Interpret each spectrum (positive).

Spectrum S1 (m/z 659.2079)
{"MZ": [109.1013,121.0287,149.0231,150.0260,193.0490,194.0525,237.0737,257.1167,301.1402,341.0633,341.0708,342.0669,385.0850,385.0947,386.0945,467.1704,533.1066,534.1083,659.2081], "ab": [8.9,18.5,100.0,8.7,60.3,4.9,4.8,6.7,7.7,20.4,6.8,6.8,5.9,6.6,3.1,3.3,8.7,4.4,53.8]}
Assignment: Small ions: 109.1013 C8H13+. No formula scored well. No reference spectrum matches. Eluted at 14.0 min. CE 15.

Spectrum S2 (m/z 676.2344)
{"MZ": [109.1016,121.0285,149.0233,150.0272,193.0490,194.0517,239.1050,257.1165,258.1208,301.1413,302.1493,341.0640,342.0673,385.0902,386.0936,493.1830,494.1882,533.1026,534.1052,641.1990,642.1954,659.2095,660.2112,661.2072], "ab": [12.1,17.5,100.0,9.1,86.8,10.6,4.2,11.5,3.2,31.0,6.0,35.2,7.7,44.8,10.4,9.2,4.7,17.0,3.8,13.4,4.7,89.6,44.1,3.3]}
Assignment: Small ions: 109.1016 C8H13+. No formula scored well. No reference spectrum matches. Eluted at 14.3 min. CE 15.

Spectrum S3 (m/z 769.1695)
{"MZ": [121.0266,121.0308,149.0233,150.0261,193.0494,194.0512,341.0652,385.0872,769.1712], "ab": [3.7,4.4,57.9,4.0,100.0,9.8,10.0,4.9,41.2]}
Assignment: Tentatively O=C1OCCOC(=O)c2ccc(cc2)C(=O)OCCOC(=O)c2ccc(cc2)C(=O)OCCOC(=O)c2ccc(cc2)C(=O)OCCOC(=O)c2ccc1cc2 (C40H32O16, [M+H]+). The spectrum may be mixed. Eluted at 13.6 min. CE 15.
Chance of each structure for C40H32O16 [M+H]+: O=C1OCCOC(=O)c2ccc(cc2)C(=O)OCCOC(=O)c2ccc(cc2)C(=O)OCCOC(=O)c2ccc(cc2)C(=O)OCCOC(=O)c2ccc1cc2 0.54; not listed 0.46
Assigned peaks: m/z 341.0652 C18H13O7+; m/z 769.1712 C40H33O16+ precursor

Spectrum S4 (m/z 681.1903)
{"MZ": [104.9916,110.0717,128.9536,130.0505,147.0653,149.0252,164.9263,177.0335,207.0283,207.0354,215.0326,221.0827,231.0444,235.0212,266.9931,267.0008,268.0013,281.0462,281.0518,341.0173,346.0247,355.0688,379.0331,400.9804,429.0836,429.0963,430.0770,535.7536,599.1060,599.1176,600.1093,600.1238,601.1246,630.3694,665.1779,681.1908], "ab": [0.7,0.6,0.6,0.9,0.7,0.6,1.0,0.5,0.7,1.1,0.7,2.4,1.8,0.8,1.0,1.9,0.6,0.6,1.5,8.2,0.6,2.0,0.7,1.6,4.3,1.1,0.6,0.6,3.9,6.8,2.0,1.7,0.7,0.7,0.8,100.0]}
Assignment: Small ions: 147.0653 C6H11O4+, 130.0505 C5H8NO3+, 110.0717 C5H8N3+. No formula scored well. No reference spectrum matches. Eluted at 11.6 min. CE 15.

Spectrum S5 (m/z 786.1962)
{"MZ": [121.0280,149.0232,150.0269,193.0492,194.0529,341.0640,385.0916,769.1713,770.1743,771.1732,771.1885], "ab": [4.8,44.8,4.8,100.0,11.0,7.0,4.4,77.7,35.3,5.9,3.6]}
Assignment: Ion formula probably C40H36NO16+. The spectrum may be mixed. Eluted at 14.1 min. CE 15.
Assigned peaks: m/z 121.0280 C7H5O2+; m/z 385.0916 C20H17O8+

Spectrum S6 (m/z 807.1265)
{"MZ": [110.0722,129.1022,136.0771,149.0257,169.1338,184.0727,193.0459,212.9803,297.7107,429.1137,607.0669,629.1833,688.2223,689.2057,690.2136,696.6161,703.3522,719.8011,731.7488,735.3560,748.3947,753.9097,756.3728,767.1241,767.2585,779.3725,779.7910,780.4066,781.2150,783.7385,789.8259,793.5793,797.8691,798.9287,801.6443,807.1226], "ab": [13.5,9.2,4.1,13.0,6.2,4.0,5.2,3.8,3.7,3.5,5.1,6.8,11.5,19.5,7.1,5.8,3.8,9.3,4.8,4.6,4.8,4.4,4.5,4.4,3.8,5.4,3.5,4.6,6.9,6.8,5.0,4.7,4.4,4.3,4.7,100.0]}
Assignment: Small ions: 169.1338 C9H17N2O+, 129.1022 C6H13N2O+. No formula scored well. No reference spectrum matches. The spectrum may be mixed. Eluted at 13.9 min. CE 15.

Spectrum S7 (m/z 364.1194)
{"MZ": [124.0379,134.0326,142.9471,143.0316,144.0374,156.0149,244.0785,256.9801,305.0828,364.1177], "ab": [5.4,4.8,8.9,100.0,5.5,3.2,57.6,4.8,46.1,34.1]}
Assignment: Ion C12H23NNaO10+, likely [M+Na]+ of C12H23NO10; structure open. A better scan would help confirm this. Eluted at 11.7 min. CE 15.
Assigned peaks: m/z 124.0379 C4H7NNaO2+; m/z 143.0316 C4H8NaO4+; m/z 244.0785 C8H15NNaO6+; m/z 364.1177 C12H23NNaO10+ precursor

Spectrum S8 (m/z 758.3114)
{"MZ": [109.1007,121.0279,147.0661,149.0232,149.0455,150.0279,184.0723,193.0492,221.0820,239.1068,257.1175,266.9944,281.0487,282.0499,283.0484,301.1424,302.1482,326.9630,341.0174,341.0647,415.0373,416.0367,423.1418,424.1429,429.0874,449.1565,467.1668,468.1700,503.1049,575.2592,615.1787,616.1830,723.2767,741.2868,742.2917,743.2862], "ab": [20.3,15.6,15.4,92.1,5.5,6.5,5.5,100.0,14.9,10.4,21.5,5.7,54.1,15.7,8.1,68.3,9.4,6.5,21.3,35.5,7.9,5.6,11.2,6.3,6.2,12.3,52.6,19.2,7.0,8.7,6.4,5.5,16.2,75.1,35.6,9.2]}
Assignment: Small ions: 149.0455 C6H5N4O+. No formula scored well. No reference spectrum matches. Eluted at 13.3 min. CE 15.

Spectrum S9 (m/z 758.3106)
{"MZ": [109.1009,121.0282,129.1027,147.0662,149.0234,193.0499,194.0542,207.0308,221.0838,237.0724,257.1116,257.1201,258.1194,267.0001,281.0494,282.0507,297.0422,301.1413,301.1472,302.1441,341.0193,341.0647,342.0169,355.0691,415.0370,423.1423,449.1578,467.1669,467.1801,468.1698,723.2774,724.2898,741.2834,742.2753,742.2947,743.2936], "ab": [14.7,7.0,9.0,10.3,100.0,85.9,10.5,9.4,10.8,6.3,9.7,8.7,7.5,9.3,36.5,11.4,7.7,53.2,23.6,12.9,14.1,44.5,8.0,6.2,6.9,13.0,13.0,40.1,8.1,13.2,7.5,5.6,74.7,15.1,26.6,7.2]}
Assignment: Small ions: 129.1027 C6H13N2O+, 121.0282 C7H5O2+, 109.1009 C8H13+. No formula scored well. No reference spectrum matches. The spectrum may be mixed. Eluted at 14.2 min. CE 15.

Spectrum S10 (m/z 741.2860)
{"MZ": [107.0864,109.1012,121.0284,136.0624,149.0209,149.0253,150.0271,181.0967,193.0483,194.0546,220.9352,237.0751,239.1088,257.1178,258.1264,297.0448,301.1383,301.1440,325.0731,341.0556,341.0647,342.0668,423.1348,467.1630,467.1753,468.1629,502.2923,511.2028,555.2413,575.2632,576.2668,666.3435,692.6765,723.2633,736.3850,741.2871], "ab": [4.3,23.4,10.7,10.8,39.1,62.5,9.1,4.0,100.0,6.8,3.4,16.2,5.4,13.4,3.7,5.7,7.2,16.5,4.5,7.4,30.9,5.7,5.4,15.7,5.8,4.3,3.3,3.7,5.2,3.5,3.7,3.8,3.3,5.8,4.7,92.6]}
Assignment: Small ions: 136.0624 C5H6N5+, 109.1012 C8H13+. No formula scored well. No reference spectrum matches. The spectrum may be mixed. Eluted at 13.5 min. CE 15.

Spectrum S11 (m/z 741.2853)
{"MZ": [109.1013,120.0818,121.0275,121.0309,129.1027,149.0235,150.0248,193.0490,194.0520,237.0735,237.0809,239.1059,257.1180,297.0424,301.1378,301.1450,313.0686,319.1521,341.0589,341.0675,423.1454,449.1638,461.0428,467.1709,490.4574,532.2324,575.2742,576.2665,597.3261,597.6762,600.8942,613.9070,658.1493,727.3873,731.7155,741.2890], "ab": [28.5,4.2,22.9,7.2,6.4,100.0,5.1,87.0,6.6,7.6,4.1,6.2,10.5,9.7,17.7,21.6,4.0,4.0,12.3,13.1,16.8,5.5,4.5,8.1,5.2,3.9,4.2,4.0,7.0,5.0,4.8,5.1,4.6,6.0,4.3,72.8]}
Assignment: Small ions: 129.1027 C6H13N2O+, 109.1013 C8H13+. No formula scored well. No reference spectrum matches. The spectrum may be mixed. Eluted at 14.3 min. CE 15.

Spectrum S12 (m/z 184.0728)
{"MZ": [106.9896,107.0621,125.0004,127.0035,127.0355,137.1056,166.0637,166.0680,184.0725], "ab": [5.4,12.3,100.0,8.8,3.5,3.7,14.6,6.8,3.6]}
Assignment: The ion is C5H15NO4P+. A better scan would help confirm this. Eluted at 13.8 min. CE 15.
Assigned peaks: m/z 106.9896 C2H4O3P+ (loss of C3H11NO); m/z 125.0004 C2H6O4P+ (loss of C3H9N); m/z 166.0637 C5H13NO3P+ (loss of H2O); m/z 184.0725 C5H15NO4P+ precursor

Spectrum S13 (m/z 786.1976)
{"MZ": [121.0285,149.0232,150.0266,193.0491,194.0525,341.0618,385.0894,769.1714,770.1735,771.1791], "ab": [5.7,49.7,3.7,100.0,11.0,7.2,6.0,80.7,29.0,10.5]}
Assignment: Ion formula probably C40H36NO16+. Eluted at 13.6 min. CE 15.
Assigned peaks: m/z 121.0285 C7H5O2+

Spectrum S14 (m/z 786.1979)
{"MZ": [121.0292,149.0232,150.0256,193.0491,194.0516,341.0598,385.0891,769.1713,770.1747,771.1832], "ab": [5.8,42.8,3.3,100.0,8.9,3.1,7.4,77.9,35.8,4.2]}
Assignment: Ion formula probably C40H36NO16+. Eluted at 13.3 min. CE 15.
Assigned peaks: m/z 121.0292 C7H5O2+

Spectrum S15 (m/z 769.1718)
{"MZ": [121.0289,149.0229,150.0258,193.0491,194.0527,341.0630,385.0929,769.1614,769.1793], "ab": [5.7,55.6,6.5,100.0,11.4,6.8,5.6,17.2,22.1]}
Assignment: Tentatively O=C1OCCOC(=O)c2ccc(cc2)C(=O)OCCOC(=O)c2ccc(cc2)C(=O)OCCOC(=O)c2ccc(cc2)C(=O)OCCOC(=O)c2ccc1cc2 (C40H32O16, [M+H]+). Eluted at 13.4 min. CE 15.
Chance of each structure for C40H32O16 [M+H]+: O=C1OCCOC(=O)c2ccc(cc2)C(=O)OCCOC(=O)c2ccc(cc2)C(=O)OCCOC(=O)c2ccc(cc2)C(=O)OCCOC(=O)c2ccc1cc2 0.54; not listed 0.46
Assigned peaks: m/z 121.0289 C7H5O2+; m/z 385.0929 C20H17O8+; m/z 769.1793 C40H33O16+ precursor

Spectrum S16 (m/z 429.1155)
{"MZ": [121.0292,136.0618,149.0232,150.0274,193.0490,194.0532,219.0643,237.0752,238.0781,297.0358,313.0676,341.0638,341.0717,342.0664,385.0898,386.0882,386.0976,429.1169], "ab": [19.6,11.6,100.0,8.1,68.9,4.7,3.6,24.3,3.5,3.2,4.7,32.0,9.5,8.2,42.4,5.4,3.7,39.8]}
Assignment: Small ions: 136.0618 C5H6N5+. No formula scored well. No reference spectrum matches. Eluted at 12.9 min. CE 15.

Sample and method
Instrument: Waters SYNAPT G2-S
